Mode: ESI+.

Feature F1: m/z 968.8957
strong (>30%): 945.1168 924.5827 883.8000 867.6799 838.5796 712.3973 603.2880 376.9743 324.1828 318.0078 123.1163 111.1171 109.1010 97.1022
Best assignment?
Tentative composition C63H118NO5+. Retention 4405 s.

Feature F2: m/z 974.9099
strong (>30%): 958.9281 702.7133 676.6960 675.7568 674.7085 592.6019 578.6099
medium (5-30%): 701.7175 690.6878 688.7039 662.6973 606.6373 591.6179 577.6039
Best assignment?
Tentative composition C62H120NO6+. Retention 4406 s.

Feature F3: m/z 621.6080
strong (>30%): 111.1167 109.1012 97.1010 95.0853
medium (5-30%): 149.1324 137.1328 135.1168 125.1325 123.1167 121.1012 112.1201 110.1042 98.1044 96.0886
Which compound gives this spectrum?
Small ions: 149.1324 C11H17+, 137.1328 C10H17+, 135.1168 C10H15+, 125.1325 C9H17+, 123.1167 C9H15+, 121.1012 C9H13+, 111.1167 C8H15+, 109.1012 C8H13+, 97.1010 C7H13+, 95.0853 C7H11+. Formula candidates: C43H77N2+ 0.12. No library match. Retention 4419 s.

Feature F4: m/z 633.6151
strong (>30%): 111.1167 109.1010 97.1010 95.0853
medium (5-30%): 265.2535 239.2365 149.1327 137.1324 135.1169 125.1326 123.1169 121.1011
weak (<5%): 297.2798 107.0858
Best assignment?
Formula candidates: C42H81O3+ 0.82. If right, neutral C42H80O3, [M+H]+. Under C42H81O3+: main product ions: 297.2798 C19H37O2+, 265.2535 C18H33O+, 239.2365 C16H31O+, 149.1327 C11H17+, 137.1324 C10H17+, 135.1169 C10H15+, 125.1326 C9H17+, 123.1169 C9H15+, 121.1011 C9H13+, 111.1167 C8H15+, 109.1010 C8H13+, 107.0858 C8H11+, 97.1010 C7H13+, 95.0853 C7H11+. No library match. Retention 4435 s.

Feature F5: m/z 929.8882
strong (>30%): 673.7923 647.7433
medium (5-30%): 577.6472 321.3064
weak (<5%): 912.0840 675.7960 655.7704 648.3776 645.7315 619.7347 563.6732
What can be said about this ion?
Tentative composition C61H117O5+. A better scan would help confirm this. Retention 4449 s.

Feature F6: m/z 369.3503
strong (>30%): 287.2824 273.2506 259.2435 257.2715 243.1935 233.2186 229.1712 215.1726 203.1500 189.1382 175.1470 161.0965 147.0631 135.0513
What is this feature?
Ion formula C27H45+; adduct and structure open. A better scan would help confirm this. Some main peaks are unassigned, so the spectrum may be mixed. Retention 4455 s.

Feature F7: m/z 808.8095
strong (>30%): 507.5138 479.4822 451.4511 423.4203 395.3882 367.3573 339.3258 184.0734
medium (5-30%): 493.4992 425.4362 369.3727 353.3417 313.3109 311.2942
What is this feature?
Formula: undetermined. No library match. Retention 4430 s.

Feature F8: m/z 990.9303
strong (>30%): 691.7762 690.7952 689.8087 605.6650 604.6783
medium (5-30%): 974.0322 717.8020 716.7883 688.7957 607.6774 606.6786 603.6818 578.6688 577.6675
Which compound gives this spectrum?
Tentative composition C63H122NO6+. The selected precursor is its M+2 isotope peak. Retention 4429 s.

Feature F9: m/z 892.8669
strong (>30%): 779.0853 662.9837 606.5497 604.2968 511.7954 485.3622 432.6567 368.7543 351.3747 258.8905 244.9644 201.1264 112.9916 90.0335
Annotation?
Tentative composition C57H114NO5+. A better scan would help confirm this. Some main peaks are unassigned, so the spectrum may be mixed. Retention 4412 s.

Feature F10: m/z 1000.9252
strong (>30%): 983.9662 701.7147 [C48H93O2+] 603.6161
medium (5-30%): 715.7266 699.7233 687.7249 673.6826 631.6699 617.6312 589.5935 [C40H77O2+]
weak (<5%): 983.2244 727.7589 645.6986 591.5761
Annotation?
Tentative composition C64H122NO6+. Confidence 0.72. Retention 4408 s.

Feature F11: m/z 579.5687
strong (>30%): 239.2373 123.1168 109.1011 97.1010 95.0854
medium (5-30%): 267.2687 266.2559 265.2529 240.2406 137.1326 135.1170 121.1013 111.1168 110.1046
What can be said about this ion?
Formula candidates: C38H75O3+ 0.68. If right, neutral C38H74O3, [M+H]+. Under C38H75O3+: assigned ions: 267.2687 C18H35O+, 265.2529 C18H33O+, 239.2373 C16H31O+, 137.1326 C10H17+, 135.1170 C10H15+, 123.1168 C9H15+, 121.1013 C9H13+, 111.1168 C8H15+, 109.1011 C8H13+, 97.1010 C7H13+, 95.0854 C7H11+. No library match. Retention 4409 s.

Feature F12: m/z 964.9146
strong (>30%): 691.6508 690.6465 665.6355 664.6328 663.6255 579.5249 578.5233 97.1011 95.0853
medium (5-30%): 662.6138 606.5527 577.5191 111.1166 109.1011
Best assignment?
Tentative composition C61H120NO6+. The selected precursor is its M+2 isotope peak. Retention 4422 s.

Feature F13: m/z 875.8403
strong (>30%): 619.6771 [C43H87O+]
medium (5-30%): 647.7196 593.6599 [C41H85O+] 591.6183 563.5975 551.5754 [C37H75O2+] 523.5626
weak (<5%): 607.7195 565.6357 537.6011 257.2018
Annotation?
Ion C57H111O5+, likely [M+H]+ of C57H110O5; structure open. A better scan would help confirm this. Confidence 0.87. Retention 4418 s.

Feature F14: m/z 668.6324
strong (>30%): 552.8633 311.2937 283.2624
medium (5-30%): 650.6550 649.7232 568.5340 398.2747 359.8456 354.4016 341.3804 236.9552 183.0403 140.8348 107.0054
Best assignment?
Tentative composition C45H82NO2+. Retention 4397 s.

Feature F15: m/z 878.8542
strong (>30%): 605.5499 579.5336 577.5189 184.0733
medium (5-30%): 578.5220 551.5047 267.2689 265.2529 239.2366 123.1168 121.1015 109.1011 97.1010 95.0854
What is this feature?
Small ions: 123.1168 C9H15+, 121.1015 C9H13+, 109.1011 C8H13+, 97.1010 C7H13+, 95.0854 C7H11+. Formula: undetermined. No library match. Retention 4400 s.

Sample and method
Sample origin: Homo sapiens
Mass spectrometer: LTQ Orbitrap Velos
Time: 12 hours
Treatment: mock infection
Method: lipidomics, positive mode
Material: Calu-3 2B4 cells
Title: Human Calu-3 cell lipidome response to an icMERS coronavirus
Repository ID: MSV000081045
